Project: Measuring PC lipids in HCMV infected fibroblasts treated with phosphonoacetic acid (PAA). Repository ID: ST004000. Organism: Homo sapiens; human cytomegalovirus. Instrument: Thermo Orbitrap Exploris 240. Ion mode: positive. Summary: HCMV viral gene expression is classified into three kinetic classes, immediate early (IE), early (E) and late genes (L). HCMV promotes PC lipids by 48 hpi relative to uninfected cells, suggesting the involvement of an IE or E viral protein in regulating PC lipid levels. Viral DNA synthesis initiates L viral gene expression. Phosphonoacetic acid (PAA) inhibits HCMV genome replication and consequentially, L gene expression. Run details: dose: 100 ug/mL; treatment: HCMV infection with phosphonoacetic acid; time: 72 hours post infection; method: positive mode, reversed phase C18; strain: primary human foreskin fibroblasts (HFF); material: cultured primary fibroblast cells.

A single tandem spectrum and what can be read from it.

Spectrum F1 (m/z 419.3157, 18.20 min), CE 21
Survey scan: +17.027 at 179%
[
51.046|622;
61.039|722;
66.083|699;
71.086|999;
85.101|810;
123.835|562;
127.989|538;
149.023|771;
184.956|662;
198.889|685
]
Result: [M+H]+ of C26H42O4; best candidate, uncertain: Maxacalcitol, C=C1C(=CC=C2CCCC3(C)C2CCC3C(C)OCCC(C)(C)O)CC(O)CC1O. Some main peaks are unassigned, so the spectrum may be mixed.
